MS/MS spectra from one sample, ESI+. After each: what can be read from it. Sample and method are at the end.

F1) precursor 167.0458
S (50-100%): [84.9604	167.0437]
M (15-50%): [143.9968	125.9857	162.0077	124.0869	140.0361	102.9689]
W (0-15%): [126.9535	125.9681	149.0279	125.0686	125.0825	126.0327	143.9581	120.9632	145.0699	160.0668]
Mass differences fit HCN to 140.0361. No formula scored well. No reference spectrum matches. Retention 0.8 min.

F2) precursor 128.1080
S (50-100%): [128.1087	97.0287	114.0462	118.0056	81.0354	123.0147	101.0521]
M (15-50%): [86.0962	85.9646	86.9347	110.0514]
Composition C7H14NO+; not identified further. A better scan would help confirm this. Retention 0.8 min.

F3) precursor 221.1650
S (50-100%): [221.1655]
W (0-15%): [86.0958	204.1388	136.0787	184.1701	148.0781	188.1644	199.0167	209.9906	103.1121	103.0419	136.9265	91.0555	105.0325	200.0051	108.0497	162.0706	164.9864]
Ion C13H21N2O+, likely [M+H]+ of C13H20N2O; structure open. Retention 1.6 min.

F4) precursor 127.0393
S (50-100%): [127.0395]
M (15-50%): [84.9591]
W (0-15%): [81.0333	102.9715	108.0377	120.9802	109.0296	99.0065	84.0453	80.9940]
Composition C6H7O3+; not identified further. Retention 0.7 min.

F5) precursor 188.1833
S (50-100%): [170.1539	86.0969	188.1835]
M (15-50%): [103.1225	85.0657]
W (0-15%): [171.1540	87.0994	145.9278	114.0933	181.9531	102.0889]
No formula scored well. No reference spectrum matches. Retention 1.1 min.

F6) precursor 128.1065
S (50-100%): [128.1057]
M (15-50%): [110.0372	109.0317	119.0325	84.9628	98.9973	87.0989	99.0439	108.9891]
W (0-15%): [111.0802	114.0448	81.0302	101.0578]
Ion formula probably C7H14NO+. A better scan would help confirm this. Retention 0.8 min.

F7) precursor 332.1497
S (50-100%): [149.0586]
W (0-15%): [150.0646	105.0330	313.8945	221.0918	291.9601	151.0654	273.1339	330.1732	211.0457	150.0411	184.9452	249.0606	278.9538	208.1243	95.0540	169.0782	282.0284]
Ion formula probably C18H22NO5+. A better scan would help confirm this. Retention 1.7 min.

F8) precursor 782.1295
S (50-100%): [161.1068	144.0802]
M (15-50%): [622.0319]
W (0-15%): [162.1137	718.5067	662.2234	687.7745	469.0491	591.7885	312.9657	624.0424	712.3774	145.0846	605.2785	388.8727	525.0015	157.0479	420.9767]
Small ions: 162.1137 C7H16NO3+, 161.1068 C10H13N2+, 144.0802 C10H10N+. No formula scored well. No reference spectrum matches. Retention 1.2 min.

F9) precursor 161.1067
S (50-100%): [144.0812 [C10H10N+]]
M (15-50%): [145.0771 [C9H9N2+]]
W (0-15%): [77.9746	145.1055	147.9643	117.0688	125.0235	117.0477	143.0711	101.0751]
Ion C10H13N2+, likely [M+H]+ of C10H12N2; structure open. A better scan would help confirm this. Confidence 0.77. Retention 1.2 min.
Ranked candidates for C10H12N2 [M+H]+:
Anatabine, C1=CCC(c2cccnc2)NC1: 0.11
Tryptamine, NCCc1c[nH]c2ccccc12: 0.05
(4-methyl-1H-indol-5-yl)methanamine, Cc1c(CN)ccc2[nH]ccc12: 0.03
other: 0.81

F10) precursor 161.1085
S (50-100%): [144.0810 [C10H10N+]]
W (0-15%): [143.0711	113.9646	145.0828	116.0537	141.0297	113.9514	159.0381	115.0501	128.0513	121.1002	161.1093 [precursor]	110.9735	150.9801]
Tentatively Tryptamine, NCCc1c[nH]c2ccccc12 (C10H12N2, [M+H]+). A better scan would help confirm this. Confidence 0.63. Retention 1.2 min.
Ranked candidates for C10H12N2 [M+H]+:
Tryptamine, NCCc1c[nH]c2ccccc12: 0.63
other: 0.37

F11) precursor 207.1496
S (50-100%): [207.1493 [precursor]	190.1238 [C12H16NO+]]
W (0-15%): [191.1194 [C11H15N2O+]	202.9725	149.0702	136.0794	184.1251	179.0006	183.0665	147.0598	183.1327	161.0357	187.1263	109.0668	198.0388	173.0645	131.0873	146.0624]
Ion formula probably C12H19N2O+. Confidence 0.64. Retention 1.0 min.

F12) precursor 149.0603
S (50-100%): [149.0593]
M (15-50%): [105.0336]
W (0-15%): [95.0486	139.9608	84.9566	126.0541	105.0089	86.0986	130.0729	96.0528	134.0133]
Ion C9H9O2+, likely [M+H]+ of C9H8O2; structure open. Retention 0.6 min.

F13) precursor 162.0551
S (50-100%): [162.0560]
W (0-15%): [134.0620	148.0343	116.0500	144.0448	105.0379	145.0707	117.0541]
Composition C9H8NO2+; not identified further. A better scan would help confirm this. Retention 1.5 min.

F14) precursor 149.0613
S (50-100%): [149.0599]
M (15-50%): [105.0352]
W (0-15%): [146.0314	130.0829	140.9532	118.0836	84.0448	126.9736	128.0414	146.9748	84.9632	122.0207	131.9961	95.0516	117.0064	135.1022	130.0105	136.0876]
No formula scored well. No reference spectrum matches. Retention 0.9 min.

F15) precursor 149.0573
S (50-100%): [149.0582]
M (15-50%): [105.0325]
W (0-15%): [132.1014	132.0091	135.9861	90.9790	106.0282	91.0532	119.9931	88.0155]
Ion formula probably C7H10NaO2+. A better scan would help confirm this. Retention 1.3 min.

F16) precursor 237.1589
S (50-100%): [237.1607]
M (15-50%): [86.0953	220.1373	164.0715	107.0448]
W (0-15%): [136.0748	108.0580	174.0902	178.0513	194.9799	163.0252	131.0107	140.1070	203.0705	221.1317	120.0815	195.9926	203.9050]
Ion formula probably C13H21N2O2+. A better scan would help confirm this. Retention 0.7 min.

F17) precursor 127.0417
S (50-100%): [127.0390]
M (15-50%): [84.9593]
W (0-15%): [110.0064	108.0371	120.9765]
Likely inorganic or metal-containing ion. A better scan would help confirm this. Confidence 0.68. Retention 1.1 min.

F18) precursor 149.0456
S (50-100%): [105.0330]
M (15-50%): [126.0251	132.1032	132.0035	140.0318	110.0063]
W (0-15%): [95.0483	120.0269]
Ion formula probably C6H5N4O+. A better scan would help confirm this. Retention 1.1 min.

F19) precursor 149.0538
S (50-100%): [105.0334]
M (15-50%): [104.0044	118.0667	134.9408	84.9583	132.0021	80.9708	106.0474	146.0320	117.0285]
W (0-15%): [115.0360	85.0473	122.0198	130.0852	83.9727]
Mass differences fit CH4O to 117.0285, HNCO to 106.0474. No formula scored well. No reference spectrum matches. Retention 1.0 min.

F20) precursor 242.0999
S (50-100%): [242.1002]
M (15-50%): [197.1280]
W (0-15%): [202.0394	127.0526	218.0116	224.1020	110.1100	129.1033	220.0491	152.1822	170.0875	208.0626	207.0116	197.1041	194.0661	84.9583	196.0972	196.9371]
Ion formula probably C9H17NNaO5+. Another ion of the same compound would help confirm this. Retention 0.5 min.

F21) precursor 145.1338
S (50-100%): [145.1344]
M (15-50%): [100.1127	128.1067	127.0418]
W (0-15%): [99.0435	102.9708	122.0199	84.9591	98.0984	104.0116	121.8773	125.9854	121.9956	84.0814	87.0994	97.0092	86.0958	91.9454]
Ion C7H17N2O+, likely [M+H]+ of C7H16N2O; structure open. Retention 0.8 min.

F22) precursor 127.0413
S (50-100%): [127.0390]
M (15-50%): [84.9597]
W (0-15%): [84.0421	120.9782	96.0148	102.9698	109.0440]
Likely inorganic or metal-containing ion. Confidence 0.80. Retention 1.6 min.

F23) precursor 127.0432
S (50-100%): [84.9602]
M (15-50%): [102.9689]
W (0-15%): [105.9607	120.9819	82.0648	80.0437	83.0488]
Likely inorganic or metal-containing ion. Confidence 0.80. Retention 1.0 min.

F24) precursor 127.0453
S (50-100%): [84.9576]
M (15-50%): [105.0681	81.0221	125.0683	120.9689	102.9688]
Likely inorganic or metal-containing ion. A better scan would help confirm this. Confidence 0.53. Retention 1.6 min.

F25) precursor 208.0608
S (50-100%): [162.0558 [C9H8NO2+]]
M (15-50%): [190.0492 [C10H8NO3+]	208.0600 [precursor]]
W (0-15%): [163.0575	144.0453 [C9H6NO+]	134.0616	162.0289	183.0302	179.0029	165.1130	204.9846	133.0509	116.0526	163.0246	191.1067	127.1475	156.0217	197.0150]
Ion C10H10NO4+, likely [M+H]+ of C10H9NO4; structure open. A better scan would help confirm this. Confidence 0.88. Retention 1.4 min.

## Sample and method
Source: Homo sapiens
Acquired on: impact
Method: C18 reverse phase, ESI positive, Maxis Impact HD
Material: feces
Clinical group: healthy
Extract: ethanol-water (9:1)
Time: day 2
Study: Malawi Legume Study
Keywords: Stool, metabolomics
